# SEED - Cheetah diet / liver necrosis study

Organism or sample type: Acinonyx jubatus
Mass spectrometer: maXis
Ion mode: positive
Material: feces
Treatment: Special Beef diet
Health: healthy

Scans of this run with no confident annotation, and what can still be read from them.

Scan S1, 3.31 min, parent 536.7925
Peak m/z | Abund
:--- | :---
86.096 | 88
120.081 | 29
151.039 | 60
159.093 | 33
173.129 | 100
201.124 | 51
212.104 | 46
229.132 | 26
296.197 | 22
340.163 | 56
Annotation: Small ions: 173.129 C8H17N2O2+, 120.081 C8H10N+, 86.096 C5H12N+. Possible markers: 120.081 (phenylalanine immonium), 86.096 (leucine or isoleucine immonium).

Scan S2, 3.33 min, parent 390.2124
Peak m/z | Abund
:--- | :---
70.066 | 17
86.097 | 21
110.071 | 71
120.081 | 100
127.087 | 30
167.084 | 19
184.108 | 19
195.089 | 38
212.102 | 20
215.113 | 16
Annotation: Small ions: 127.087 C6H11N2O+, 120.081 C8H10N+, 110.071 C5H8N3+, 86.097 C5H12N+. Possible markers: 120.081 (phenylalanine immonium), 110.071 (histidine immonium), 86.097 (leucine or isoleucine immonium).

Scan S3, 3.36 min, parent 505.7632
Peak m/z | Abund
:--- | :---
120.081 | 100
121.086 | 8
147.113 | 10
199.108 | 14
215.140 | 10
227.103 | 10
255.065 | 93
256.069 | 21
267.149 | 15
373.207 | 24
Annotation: Small ions: 147.113 C6H15N2O2+, 120.081 C8H10N+. Possible markers: 120.081 (phenylalanine immonium).

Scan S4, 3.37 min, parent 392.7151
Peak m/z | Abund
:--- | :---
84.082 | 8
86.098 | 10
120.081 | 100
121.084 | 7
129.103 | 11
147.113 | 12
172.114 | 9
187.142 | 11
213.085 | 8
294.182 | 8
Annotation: Small ions: 147.113 C6H15N2O2+, 129.103 C6H13N2O+, 120.081 C8H10N+. Possible markers: 120.081 (phenylalanine immonium).

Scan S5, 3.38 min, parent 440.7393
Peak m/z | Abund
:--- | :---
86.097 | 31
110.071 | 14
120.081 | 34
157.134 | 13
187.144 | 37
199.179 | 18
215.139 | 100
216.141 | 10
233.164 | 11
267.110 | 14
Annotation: Small ions: 120.081 C8H10N+, 110.071 C5H8N3+, 86.097 C5H12N+. Possible markers: 120.081 (phenylalanine immonium), 86.097 (leucine or isoleucine immonium).

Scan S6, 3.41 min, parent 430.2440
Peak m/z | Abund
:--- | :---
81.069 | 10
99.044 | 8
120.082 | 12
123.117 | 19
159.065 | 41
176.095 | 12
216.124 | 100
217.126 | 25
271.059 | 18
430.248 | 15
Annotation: [M+H]+ of C21H35NO8, probably COC(=O)CCC(=O)OCCN1C(C)(C)CC(OC(=O)CCC(=O)OC)CC1(C)C.
Annotated peaks: 81.069 C6H9+; 99.044 C5H7O2+; 123.117 C9H15+; 159.065 C7H11O4+ (*CCOC(=O)CCC(=O)OC); 216.124 C10H18NO4+; 430.248 precursor
Candidates for C21H35NO8 [M+H]+, with the chance of each: COC(=O)CCC(=O)OCCN1C(C)(C)CC(OC(=O)CCC(=O)OC)CC1(C)C: 75%; none of these: 25%

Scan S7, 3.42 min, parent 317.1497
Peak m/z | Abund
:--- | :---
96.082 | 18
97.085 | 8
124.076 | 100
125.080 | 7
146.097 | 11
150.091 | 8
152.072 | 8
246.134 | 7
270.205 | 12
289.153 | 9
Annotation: Small ions: 146.097 C10H12N+, 124.076 C7H10NO+, 96.082 C6H10N+.

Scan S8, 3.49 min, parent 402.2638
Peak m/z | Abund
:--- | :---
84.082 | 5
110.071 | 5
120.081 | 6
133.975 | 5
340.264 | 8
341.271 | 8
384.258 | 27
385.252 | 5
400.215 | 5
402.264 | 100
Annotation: Best ion formula, uncertain: C24H36NO4+.

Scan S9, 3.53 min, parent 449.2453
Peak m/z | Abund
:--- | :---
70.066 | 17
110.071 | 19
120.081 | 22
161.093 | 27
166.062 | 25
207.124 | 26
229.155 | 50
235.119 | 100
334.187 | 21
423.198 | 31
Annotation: Probably not a sample metabolite as such: magnesium adduct ion, MgC17H37N4O8+.

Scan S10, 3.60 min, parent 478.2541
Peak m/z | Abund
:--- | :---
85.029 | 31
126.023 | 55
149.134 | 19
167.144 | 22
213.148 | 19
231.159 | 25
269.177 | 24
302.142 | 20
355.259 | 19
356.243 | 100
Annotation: Small ions: 167.144 C11H19O+, 85.029 C4H5O2+.

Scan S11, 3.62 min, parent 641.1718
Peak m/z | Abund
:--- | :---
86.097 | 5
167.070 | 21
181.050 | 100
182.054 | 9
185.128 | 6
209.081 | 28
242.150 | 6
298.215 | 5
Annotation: Best ion formula, uncertain: C28H33O17+.
Annotated peaks: 167.070 C9H11O3+; 181.050 C9H9O4+; 209.081 C11H13O4+

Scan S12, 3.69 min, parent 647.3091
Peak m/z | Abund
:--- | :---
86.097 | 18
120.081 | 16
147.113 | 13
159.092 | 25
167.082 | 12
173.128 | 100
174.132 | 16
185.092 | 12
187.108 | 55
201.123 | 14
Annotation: Small ions: 167.082 C8H11N2O2+, 159.092 C10H11N2+, 147.113 C6H15N2O2+, 120.081 C8H10N+, 86.097 C5H12N+. Possible markers: 159.092 (tryptophan immonium), 120.081 (phenylalanine immonium), 86.097 (leucine or isoleucine immonium).

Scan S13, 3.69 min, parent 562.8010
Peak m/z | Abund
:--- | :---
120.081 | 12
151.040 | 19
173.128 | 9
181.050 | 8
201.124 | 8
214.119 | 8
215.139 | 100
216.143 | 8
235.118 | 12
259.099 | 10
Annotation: Small ions: 120.081 C8H10N+.

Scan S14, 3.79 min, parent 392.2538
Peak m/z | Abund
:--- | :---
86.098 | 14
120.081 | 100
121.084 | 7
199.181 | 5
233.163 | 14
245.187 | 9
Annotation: [M+H]+ of C21H33N3O4; a weak lead is Phe-Leu-Ile, CCC(C)C(NC(=O)C(CC(C)C)NC(=O)C(N)Cc1ccccc1)C(=O)O or something close to it.
Annotated peaks: 120.081 C8H10N+; 199.181 C11H23N2O+; 245.187 C12H25N2O3+

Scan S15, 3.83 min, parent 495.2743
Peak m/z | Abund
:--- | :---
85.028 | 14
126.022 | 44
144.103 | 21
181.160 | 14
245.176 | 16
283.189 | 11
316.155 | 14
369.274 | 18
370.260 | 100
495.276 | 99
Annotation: C22H43N2O8S+; most likely C22H42N2O8S as [M+H]+. No structure assigned.
Annotated peaks: 85.028 C4H5O2+; 126.022 C2H8NO3S+; 181.160 C12H21O+; 245.176 C13H25O4+; 370.260 C20H36NO5+; 495.276 precursor
Candidates for C22H42N2O8S [M+H]+, with the chance of each: C[N+](C)(C)CC(CC(=O)[O-])OC(=O)CCCCCCCCCCCC(=O)NCCS(=O)(=O)O (in silico): 21%; none of these: 79%
